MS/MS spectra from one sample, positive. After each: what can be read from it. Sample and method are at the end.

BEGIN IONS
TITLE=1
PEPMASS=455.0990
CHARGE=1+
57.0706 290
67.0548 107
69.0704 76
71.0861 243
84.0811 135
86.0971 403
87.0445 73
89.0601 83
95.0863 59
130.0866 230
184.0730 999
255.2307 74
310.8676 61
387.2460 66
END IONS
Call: Small ions: 95.0863 C7H11+, 89.0601 C4H9O2+, 87.0445 C4H7O2+, 86.0971 C5H12N+, 84.0811 C5H10N+, 71.0861 C5H11+, 69.0704 C5H9+, 67.0548 C5H7+, 57.0706 C4H9+. Formula: undetermined. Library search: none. Elutes at 8.2 min.

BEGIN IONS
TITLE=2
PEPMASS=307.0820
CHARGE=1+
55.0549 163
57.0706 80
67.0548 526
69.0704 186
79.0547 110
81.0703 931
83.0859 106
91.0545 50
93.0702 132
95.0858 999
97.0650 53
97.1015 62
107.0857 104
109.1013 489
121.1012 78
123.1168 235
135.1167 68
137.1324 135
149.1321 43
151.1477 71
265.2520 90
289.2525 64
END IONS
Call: Candidate ion formulas, none certain: C15H15O7+ (score 0.65, explains 86%). Under C15H15O7+: peaks explained: 107.0857 C8H11+, 97.0650 C6H9O+, 95.0858 C7H11+, 93.0702 C7H9+, 91.0545 C7H7+, 81.0703 C6H9+, 79.0547 C6H7+, 69.0704 C5H9+, 67.0548 C5H7+, 57.0706 C4H9+, 55.0549 C4H7+. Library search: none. Elutes at 8.2 min.

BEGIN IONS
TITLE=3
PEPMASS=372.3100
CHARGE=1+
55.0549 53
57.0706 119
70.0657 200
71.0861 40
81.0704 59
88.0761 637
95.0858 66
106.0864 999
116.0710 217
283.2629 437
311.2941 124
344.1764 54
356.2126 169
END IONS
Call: Best ion formula, uncertain: C21H42NO4+. A better scan would help confirm this. Estimated probability 0.83. Elutes at 8.2 min.
Peaks: 311.2941 C20H39O2+ loss of CH3NO2 | 283.2629 C18H35O2+ loss of C3H7NO2 | 95.0858 C7H11+ | 81.0704 C6H9+ | 71.0861 C5H11+ | 57.0706 C4H9+ | 55.0549 C4H7+

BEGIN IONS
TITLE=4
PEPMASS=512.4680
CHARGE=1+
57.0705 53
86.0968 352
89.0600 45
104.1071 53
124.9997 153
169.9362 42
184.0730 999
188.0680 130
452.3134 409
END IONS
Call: Small ions: 104.1071 C5H14NO+, 86.0968 C5H12N+, 57.0705 C4H9+. Formula: undetermined. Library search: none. Elutes at 8.2 min.

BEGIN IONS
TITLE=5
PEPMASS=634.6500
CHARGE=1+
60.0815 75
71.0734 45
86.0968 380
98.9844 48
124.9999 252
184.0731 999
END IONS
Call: Small ions: 86.0968 C5H12N+, 60.0815 C3H10N+. Formula: undetermined. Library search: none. Elutes at 8.2 min.

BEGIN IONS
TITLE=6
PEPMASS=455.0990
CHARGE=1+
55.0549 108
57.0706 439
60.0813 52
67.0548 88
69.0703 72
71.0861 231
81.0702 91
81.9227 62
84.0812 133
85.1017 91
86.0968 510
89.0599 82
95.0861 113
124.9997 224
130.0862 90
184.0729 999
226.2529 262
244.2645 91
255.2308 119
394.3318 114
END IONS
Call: Small ions: 95.0861 C7H11+, 89.0599 C4H9O2+, 86.0968 C5H12N+, 85.1017 C6H13+, 84.0812 C5H10N+, 81.0702 C6H9+, 71.0861 C5H11+, 69.0703 C5H9+, 67.0548 C5H7+, 60.0813 C3H10N+, 57.0706 C4H9+, 55.0549 C4H7+. Formula: undetermined. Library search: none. Elutes at 8.2 min.

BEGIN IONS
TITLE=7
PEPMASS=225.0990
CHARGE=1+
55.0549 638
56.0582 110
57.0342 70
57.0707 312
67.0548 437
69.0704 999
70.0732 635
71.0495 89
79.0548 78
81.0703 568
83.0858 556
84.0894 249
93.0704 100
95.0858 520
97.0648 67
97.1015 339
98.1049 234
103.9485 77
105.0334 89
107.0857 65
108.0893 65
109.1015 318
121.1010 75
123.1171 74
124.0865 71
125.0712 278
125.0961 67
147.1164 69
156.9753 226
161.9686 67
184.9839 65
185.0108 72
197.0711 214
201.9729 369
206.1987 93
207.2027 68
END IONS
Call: Reads as inorganic or metal-containing ion. A better scan would help confirm this. Estimated probability 0.78. Elutes at 8.2 min.

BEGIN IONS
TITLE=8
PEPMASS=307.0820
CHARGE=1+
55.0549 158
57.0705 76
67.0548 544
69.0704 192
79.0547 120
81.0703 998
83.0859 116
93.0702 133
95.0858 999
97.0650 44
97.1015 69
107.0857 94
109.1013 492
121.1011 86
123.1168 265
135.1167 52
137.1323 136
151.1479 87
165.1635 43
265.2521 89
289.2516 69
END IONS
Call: Candidate ion formulas, none certain: C15H15O7+ (score 0.63, explains 86%). Under C15H15O7+: main product ions: 107.0857 C8H11+, 97.0650 C6H9O+, 95.0858 C7H11+, 93.0702 C7H9+, 81.0703 C6H9+, 79.0547 C6H7+, 69.0704 C5H9+, 67.0548 C5H7+, 57.0705 C4H9+, 55.0549 C4H7+. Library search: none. Elutes at 8.2 min.

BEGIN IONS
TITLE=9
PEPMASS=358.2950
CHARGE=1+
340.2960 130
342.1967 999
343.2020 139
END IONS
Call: Ion formula C20H40NO4+; adduct and structure open. A better scan would help confirm this. Elutes at 8.2 min.

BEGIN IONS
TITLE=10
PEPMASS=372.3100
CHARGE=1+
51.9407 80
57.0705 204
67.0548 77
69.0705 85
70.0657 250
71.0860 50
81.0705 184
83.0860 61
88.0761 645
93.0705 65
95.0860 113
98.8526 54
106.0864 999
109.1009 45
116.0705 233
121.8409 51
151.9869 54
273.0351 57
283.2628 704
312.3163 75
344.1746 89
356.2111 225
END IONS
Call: Best ion formula, uncertain: C21H42NO4+. A better scan would help confirm this. Estimated probability 0.84. Elutes at 8.2 min.
Peaks: 283.2628 C18H35O2+ loss of C3H7NO2 | 109.1009 C8H13+ | 95.0860 C7H11+ | 93.0705 C7H9+ | 83.0860 C6H11+ | 81.0705 C6H9+ | 71.0860 C5H11+ | 69.0705 C5H9+ | 67.0548 C5H7+ | 57.0705 C4H9+

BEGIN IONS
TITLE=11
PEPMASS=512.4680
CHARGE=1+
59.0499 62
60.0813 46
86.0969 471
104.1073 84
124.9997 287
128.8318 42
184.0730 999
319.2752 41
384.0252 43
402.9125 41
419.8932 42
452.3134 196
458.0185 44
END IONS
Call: Small ions: 104.1073 C5H14NO+, 86.0969 C5H12N+, 59.0499 C3H7O+. Formula: undetermined. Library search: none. Elutes at 8.2 min.

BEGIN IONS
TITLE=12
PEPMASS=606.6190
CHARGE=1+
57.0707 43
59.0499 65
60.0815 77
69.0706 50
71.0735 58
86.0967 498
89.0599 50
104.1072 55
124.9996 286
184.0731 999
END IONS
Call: Small ions: 104.1072 C5H14NO+, 86.0967 C5H12N+, 69.0706 C5H9+, 60.0815 C3H10N+, 59.0499 C3H7O+. Formula: undetermined. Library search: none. Elutes at 8.2 min.

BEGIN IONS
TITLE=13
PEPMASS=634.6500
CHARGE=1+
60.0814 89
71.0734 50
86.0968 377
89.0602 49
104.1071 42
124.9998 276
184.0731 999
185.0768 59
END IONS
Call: Small ions: 86.0968 C5H12N+, 60.0814 C3H10N+. Formula: undetermined. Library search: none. Elutes at 8.2 min.

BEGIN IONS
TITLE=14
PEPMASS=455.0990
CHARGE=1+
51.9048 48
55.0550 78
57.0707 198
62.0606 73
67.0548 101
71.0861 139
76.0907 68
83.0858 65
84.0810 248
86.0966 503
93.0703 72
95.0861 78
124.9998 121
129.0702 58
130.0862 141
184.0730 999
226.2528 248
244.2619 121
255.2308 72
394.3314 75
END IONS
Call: Small ions: 129.0702 C10H9+, 95.0861 C7H11+, 93.0703 C7H9+, 86.0966 C5H12N+, 84.0810 C5H10N+, 83.0858 C6H11+, 71.0861 C5H11+, 67.0548 C5H7+, 62.0606 C2H8NO+, 57.0707 C4H9+, 55.0550 C4H7+. Possible markers: 84.0810 (lysine or pipecolate immonium). Formula: undetermined. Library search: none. Elutes at 8.2 min.

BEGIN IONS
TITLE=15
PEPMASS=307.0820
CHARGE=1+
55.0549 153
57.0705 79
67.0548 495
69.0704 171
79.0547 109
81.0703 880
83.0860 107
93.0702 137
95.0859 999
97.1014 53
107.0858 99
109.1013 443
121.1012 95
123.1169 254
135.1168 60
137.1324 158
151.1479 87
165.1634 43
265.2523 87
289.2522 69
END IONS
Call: Candidate ion formulas, none certain: C15H15O7+ (score 0.61, explains 83%). Under C15H15O7+: main product ions: 107.0858 C8H11+, 95.0859 C7H11+, 93.0702 C7H9+, 81.0703 C6H9+, 79.0547 C6H7+, 69.0704 C5H9+, 67.0548 C5H7+, 57.0705 C4H9+, 55.0549 C4H7+. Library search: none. Elutes at 8.2 min.

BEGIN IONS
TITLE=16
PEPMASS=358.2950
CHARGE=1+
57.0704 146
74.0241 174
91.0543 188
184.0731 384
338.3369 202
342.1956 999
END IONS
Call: Small ions: 91.0543 C7H7+, 74.0241 C2H4NO2+, 57.0704 C4H9+. Possible markers: 91.0543 (benzyl or tropylium). Formula: undetermined. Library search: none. Elutes at 8.2 min.

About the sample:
Organism or sample type: Papio
MS platform: Q Exactive
Preparation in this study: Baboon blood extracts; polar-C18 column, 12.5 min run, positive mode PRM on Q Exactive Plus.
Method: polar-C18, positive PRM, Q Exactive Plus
Material: blood
Data set: Massive UTEP BB Pos PRM 04192019
